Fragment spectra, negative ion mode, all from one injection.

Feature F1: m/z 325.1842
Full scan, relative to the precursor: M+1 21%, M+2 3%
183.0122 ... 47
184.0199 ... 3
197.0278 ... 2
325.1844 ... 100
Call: [M-H]- of C18H30O3S; a weak lead is 4-dodecan-6-ylbenzenesulfonic acid, CCCCCCC(CCCCC)c1ccc(S(=O)(=O)O)cc1 or something close to it. Likely class: Benzene and substituted derivatives. RT = 10.4 min Energy setting: 40.
Possible structures for C18H30O3S [M-H]- (probability): 4-dodecan-3-ylbenzenesulfonic acid, CCCCCCCCCC(CC)c1ccc(S(=O)(=O)O)cc1: 30%; 4-dodecan-2-ylbenzenesulfonic acid, CCCCCCCCCCC(C)c1ccc(S(=O)(=O)O)cc1: 9%; 4-dodecan-6-ylbenzenesulfonic acid, CCCCCCC(CCCCC)c1ccc(S(=O)(=O)O)cc1: 3%; 4-(4,6,8-trimethylnonan-3-yl)benzenesulfonic acid, CCC(c1ccc(S(=O)(=O)O)cc1)C(C)CC(C)CC(C)C: 3%; something else: 55%

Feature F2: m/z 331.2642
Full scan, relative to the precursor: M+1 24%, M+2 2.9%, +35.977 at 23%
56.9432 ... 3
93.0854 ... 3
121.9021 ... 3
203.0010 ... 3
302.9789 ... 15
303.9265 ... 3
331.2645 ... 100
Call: Tentative composition C22H35O2-. RT = 10.4 min Energy setting: 40.

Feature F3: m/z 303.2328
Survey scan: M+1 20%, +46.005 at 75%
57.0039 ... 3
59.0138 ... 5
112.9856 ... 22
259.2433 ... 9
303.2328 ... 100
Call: Neutral losses: CO2 to 259.2433. Tentative composition C20H31O2-. RT = 10.4 min Energy setting: 40.

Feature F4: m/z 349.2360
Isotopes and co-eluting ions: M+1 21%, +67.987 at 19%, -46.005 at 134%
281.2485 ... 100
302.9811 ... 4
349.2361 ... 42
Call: Tentative composition C19H34NaO4-. This ion alone may not settle the call. RT = 10.4 min Energy setting: 40.

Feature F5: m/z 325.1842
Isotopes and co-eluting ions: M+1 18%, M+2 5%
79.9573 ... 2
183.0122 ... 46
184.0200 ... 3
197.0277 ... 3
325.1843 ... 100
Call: [M-H]- of C18H30O3S; a weak lead is 4-dodecan-6-ylbenzenesulfonic acid, CCCCCCC(CCCCC)c1ccc(S(=O)(=O)O)cc1 or something close to it. Likely class: Benzene and substituted derivatives. RT = 10.4 min Energy setting: 40.
Possible structures for C18H30O3S [M-H]- (probability): 4-dodecan-3-ylbenzenesulfonic acid, CCCCCCCCCC(CC)c1ccc(S(=O)(=O)O)cc1: 30%; 4-dodecan-2-ylbenzenesulfonic acid, CCCCCCCCCCC(C)c1ccc(S(=O)(=O)O)cc1: 9%; 4-dodecan-6-ylbenzenesulfonic acid, CCCCCCC(CCCCC)c1ccc(S(=O)(=O)O)cc1: 3%; 4-(4,6,8-trimethylnonan-3-yl)benzenesulfonic acid, CCC(c1ccc(S(=O)(=O)O)cc1)C(C)CC(C)CC(C)C: 3%; something else: 55%

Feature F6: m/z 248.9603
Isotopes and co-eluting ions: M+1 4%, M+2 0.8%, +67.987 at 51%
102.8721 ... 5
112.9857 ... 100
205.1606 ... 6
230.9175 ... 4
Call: Reads as inorganic or metal-containing ion. RT = 10.5 min Energy setting: 40.

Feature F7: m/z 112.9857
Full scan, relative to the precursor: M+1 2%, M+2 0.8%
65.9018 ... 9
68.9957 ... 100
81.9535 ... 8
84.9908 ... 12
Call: Neutral losses: CO to 84.9908, CO2 to 68.9957. Tentatively Trifluoroacetic acid, O=C(O)C(F)(F)F (C2HF3O2, [M-H]-). Likely class: Carboxylic acids and derivatives. RT = 10.4 min Energy setting: 40.
Possible structures for C2HF3O2 [M-H]- (probability): Trifluoroacetic acid, O=C(O)C(F)(F)F: 57%; something else: 43%

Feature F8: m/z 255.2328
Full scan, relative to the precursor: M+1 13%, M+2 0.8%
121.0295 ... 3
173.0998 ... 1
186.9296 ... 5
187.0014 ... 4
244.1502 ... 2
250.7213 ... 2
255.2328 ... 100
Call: Tentative composition C16H31O2-. RT = 10.4 min Energy setting: 40.

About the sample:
Organism: Mus musculus
Instrument: Thermo Q Exactive HF hybrid Orbitrap
Sample: material: brown adipose tissue; time: 2 days; genotype: wild type; method: negative mode, BEH C18; treatment: cold exposure 4 C
Project: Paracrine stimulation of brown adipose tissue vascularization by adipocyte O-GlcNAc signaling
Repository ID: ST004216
